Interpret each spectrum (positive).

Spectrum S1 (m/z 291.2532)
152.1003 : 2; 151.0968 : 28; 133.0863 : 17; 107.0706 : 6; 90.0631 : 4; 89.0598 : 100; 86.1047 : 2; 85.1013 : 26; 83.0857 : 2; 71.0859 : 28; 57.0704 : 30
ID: [M+H]+ of C16H34O4; a weak lead is 2-[2-(2-decoxyethoxy)ethoxy]ethanol, CCCCCCCCCCOCCOCCOCCO or something close to it. RT 323 s.
Peak formulas, by exact mass: m/z 57.0704 C4H9+; m/z 71.0859 C5H11+; m/z 85.1013 C6H13+; m/z 107.0706 C4H11O3+; m/z 151.0968 C6H15O4+
Ranked candidates for C16H34O4 [M+H]+: 0.54 2-[2-(2-decoxyethoxy)ethoxy]ethanol, CCCCCCCCCCOCCOCCOCCO; 0.04 2-[2-(2-decan-2-yloxyethoxy)ethoxy]ethanol, CCCCCCCCC(C)OCCOCCOCCO; 0.42 not listed

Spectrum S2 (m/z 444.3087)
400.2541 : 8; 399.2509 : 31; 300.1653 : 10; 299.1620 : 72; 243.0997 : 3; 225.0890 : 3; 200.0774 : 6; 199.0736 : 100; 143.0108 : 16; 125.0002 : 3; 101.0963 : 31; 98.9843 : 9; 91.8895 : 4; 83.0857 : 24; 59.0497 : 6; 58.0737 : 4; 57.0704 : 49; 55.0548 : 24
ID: Ion C20H47NO7P+, likely [M+NH4]+ of C20H43O7P; structure open. Class: Organic phosphoric acids and derivatives. RT 334 s.
Peak formulas, by exact mass: m/z 55.0548 C4H7+; m/z 57.0704 C4H9+; m/z 59.0497 C3H7O+; m/z 83.0857 C6H11+; m/z 98.9843 H4O4P+; m/z 101.0963 C6H13O+; m/z 143.0108 C2H8O5P+; m/z 199.0736 C6H16O5P+; m/z 299.1620 C12H28O6P+; m/z 399.2509 C18H40O7P+

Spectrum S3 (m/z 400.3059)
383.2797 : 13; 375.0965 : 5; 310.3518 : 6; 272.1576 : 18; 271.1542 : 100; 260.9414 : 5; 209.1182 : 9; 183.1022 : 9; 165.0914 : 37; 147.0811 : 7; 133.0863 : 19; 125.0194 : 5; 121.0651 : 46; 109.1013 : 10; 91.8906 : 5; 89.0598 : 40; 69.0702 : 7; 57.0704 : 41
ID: [M+NH4]+ of C22H38O5, probably Triton X-45(n=4), CC(C)(C)CC(C)(C)c1ccc(OCCOCCOCCOCCO)cc1. Class: Benzene and substituted derivatives. RT 331 s.
Peak formulas, by exact mass: m/z 57.0704 C4H9+ (*C(C)(C)C); m/z 69.0702 C5H9+; m/z 109.1013 C8H13+; m/z 121.0651 C8H9O+; m/z 147.0811 C10H11O+; m/z 165.0914 C10H13O2+; m/z 183.1022 C10H15O3+; m/z 209.1182 C12H17O3+; m/z 271.1542 C14H23O5+ (*c1ccc(OCCOCCOCCOCCO)cc1); m/z 383.2797 C22H39O5+
Ranked candidates for C22H38O5 [M+NH4]+: 0.78 Triton X-45(n=4), CC(C)(C)CC(C)(C)c1ccc(OCCOCCOCCOCCO)cc1; 0.22 not listed

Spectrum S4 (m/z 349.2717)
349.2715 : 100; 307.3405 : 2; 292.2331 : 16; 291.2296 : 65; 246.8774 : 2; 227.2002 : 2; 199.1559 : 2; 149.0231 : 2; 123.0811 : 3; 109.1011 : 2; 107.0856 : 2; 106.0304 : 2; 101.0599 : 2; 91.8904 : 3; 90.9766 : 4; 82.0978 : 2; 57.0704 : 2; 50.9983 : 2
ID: Formula: undetermined. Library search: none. RT 333 s.

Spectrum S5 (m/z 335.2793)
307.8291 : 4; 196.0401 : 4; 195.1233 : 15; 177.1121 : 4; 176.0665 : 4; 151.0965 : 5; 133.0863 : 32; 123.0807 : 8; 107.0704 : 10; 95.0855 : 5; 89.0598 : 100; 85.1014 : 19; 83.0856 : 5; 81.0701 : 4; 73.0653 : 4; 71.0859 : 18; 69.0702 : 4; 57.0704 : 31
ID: [M+H]+ of C18H38O5; a weak lead is 2-[2-[2-(2-decoxyethoxy)ethoxy]ethoxy]ethanol, CCCCCCCCCCOCCOCCOCCOCCO or something close to it. RT 324 s.
Peak formulas, by exact mass: m/z 57.0704 C4H9+; m/z 71.0859 C5H11+; m/z 73.0653 C4H9O+; m/z 83.0856 C6H11+; m/z 85.1014 C6H13+; m/z 95.0855 C7H11+; m/z 107.0704 C4H11O3+; m/z 123.0807 C8H11O+; m/z 151.0965 C6H15O4+; m/z 195.1233 C8H19O5+
Ranked candidates for C18H38O5 [M+H]+: 0.69 2-[2-[2-(2-decoxyethoxy)ethoxy]ethoxy]ethanol, CCCCCCCCCCOCCOCCOCCOCCO; 0.31 not listed

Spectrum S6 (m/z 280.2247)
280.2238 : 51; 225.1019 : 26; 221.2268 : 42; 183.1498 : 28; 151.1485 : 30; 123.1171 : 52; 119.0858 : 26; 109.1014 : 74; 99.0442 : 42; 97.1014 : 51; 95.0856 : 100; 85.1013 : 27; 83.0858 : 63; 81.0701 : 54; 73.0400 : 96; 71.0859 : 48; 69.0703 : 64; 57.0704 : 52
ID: Low-mass fragments fit 97.1014 C7H13+, 85.1013 C6H13+, 83.0858 C6H11+, 73.0400 C2H5N2O+, 71.0859 C5H11+, 69.0703 C5H9+, 57.0704 C4H9+. Formula: undetermined. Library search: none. RT 329 s.

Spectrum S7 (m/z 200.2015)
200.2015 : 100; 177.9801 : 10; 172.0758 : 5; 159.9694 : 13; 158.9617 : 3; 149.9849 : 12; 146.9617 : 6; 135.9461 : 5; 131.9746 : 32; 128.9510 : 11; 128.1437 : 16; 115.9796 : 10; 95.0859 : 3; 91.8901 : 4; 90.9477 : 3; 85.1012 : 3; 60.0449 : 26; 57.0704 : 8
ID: Best ion formula, uncertain: C12H26NO+. This spectrum alone may not be enough to confirm it. RT 325 s.

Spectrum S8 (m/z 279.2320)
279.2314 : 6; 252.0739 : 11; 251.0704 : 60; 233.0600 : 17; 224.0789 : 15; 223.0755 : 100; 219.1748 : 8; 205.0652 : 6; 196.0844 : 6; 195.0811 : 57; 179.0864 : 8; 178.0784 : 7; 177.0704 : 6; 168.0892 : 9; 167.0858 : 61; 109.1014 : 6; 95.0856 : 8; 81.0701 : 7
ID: Best ion formula, uncertain: C18H31O2+. This ion alone may not settle the call. Much of the strong signal is not assigned to this ion. RT 321 s.

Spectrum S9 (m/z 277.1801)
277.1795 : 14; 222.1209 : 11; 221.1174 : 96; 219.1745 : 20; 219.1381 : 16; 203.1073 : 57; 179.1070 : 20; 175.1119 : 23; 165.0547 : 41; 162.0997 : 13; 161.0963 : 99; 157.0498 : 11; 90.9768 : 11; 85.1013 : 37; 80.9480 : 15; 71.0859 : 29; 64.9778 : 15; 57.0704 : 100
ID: Ion C17H25O3+, likely [M+H]+ of C17H24O3; structure open. RT 330 s.
Peak formulas, by exact mass: m/z 57.0704 C4H9+; m/z 71.0859 C5H11+; m/z 85.1013 C6H13+; m/z 161.0963 C11H13O+; m/z 165.0547 C9H9O3+; m/z 175.1119 C12H15O+; m/z 179.1070 C11H15O2+; m/z 203.1073 C13H15O2+; m/z 219.1381 C14H19O2+; m/z 219.1745 C15H23O+; m/z 221.1174 C13H17O3+; m/z 277.1795 precursor

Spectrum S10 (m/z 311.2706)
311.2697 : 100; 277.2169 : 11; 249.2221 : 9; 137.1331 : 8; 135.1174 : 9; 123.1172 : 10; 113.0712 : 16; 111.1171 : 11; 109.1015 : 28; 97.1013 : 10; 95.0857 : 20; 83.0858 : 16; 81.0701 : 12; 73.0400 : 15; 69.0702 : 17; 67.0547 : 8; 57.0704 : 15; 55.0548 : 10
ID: Low-mass fragments fit 137.1331 C10H17+, 135.1174 C10H15+, 123.1172 C9H15+, 113.0712 C5H9N2O+, 111.1171 C8H15+, 109.1015 C8H13+, 97.1013 C7H13+, 95.0857 C7H11+, 83.0858 C6H11+, 81.0701 C6H9+, 73.0400 C2H5N2O+, 69.0702 C5H9+, 67.0547 C5H7+, 57.0704 C4H9+, 55.0548 C4H7+. Formula candidates: C18H35N2O2+ (score 0.29, explains 95%). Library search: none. RT 325 s.

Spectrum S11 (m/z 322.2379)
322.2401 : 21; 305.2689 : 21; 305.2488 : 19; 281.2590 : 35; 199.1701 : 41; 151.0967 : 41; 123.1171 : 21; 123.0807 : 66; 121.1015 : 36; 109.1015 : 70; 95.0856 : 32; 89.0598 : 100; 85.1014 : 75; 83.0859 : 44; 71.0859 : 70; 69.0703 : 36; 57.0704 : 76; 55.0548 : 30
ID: Ion C19H32NO3+, likely [M+NH4]+ of C19H28O3; structure open. RT 329 s.
Peak formulas, by exact mass: m/z 55.0548 C4H7+; m/z 57.0704 C4H9+; m/z 69.0703 C5H9+; m/z 71.0859 C5H11+; m/z 83.0859 C6H11+; m/z 85.1014 C6H13+; m/z 95.0856 C7H11+; m/z 109.1015 C8H13+; m/z 121.1015 C9H13+; m/z 123.0807 C8H11O+; m/z 123.1171 C9H15+; m/z 199.1701 C12H23O2+; m/z 322.2401 precursor

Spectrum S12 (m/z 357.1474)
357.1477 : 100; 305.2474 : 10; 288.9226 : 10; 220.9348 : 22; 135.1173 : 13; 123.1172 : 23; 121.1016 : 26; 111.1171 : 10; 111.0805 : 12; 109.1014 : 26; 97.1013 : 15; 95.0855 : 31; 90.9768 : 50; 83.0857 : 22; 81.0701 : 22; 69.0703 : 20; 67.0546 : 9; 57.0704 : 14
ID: Low-mass fragments fit 135.1173 C10H15+, 123.1172 C9H15+, 121.1016 C9H13+, 111.1171 C8H15+, 111.0805 C7H11O+, 109.1014 C8H13+, 97.1013 C7H13+, 95.0855 C7H11+, 83.0857 C6H11+, 81.0701 C6H9+, 69.0703 C5H9+, 67.0546 C5H7+, 57.0704 C4H9+. Formula: undetermined. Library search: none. RT 327 s.

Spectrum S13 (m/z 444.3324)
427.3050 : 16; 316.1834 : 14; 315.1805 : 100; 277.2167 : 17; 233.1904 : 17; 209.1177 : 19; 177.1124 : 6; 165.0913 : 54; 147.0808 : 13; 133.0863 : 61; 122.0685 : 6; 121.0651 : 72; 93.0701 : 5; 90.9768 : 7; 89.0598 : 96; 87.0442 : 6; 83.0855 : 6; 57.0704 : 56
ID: [M+NH4]+ of C24H42O6, probably CC(C)(C)CC(C)(C)c1ccc(OCCOCCOCCOCCOCCO)cc1. RT 330 s.
Peak formulas, by exact mass: m/z 57.0704 C4H9+ (*C(C)(C)C); m/z 83.0855 C6H11+; m/z 87.0442 C4H7O2+; m/z 93.0701 C7H9+; m/z 121.0651 C8H9O+; m/z 147.0808 C10H11O+; m/z 165.0913 C10H13O2+; m/z 209.1177 C12H17O3+; m/z 233.1904 C16H25O+ (*CCOc1ccc(C(C)(C)CC(C)(C)C)cc1); m/z 315.1805 C16H27O6+ (*c1ccc(OCCOCCOCCOCCOCCO)cc1); m/z 427.3050 C24H43O6+
Ranked candidates for C24H42O6 [M+NH4]+: 0.76 CC(C)(C)CC(C)(C)c1ccc(OCCOCCOCCOCCOCCO)cc1; 0.24 not listed

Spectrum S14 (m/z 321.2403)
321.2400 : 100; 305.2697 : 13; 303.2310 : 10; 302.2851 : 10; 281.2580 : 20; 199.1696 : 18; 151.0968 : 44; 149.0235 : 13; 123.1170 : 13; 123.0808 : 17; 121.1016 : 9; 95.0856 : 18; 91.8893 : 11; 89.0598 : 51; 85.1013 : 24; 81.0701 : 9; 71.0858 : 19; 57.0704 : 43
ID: Best ion formula, uncertain: C18H34NaO3+. This ion alone may not settle the call. RT 333 s.
Peak formulas, by exact mass: m/z 57.0704 C4H9+; m/z 71.0858 C5H11+; m/z 81.0701 C6H9+; m/z 85.1013 C6H13+; m/z 95.0856 C7H11+; m/z 121.1016 C9H13+; m/z 123.0808 C8H11O+; m/z 123.1170 C9H15+; m/z 199.1696 C12H23O2+; m/z 303.2310 C18H32NaO2+; m/z 321.2400 precursor

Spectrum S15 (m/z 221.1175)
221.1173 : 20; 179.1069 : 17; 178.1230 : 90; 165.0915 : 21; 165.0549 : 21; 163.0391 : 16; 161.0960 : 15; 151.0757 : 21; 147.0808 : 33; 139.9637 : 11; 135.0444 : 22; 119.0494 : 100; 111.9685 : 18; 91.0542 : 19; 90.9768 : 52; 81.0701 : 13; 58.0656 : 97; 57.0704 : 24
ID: Ion C13H17O3+, likely [M+H]+ of C13H16O3; structure open. RT 331 s.
Peak formulas, by exact mass: m/z 57.0704 C4H9+; m/z 81.0701 C6H9+; m/z 91.0542 C7H7+; m/z 119.0494 C8H7O+; m/z 135.0444 C8H7O2+; m/z 147.0808 C10H11O+; m/z 151.0757 C9H11O2+; m/z 161.0960 C11H13O+; m/z 163.0391 C9H7O3+; m/z 165.0549 C9H9O3+; m/z 165.0915 C10H13O2+; m/z 179.1069 C11H15O2+; m/z 221.1173 precursor
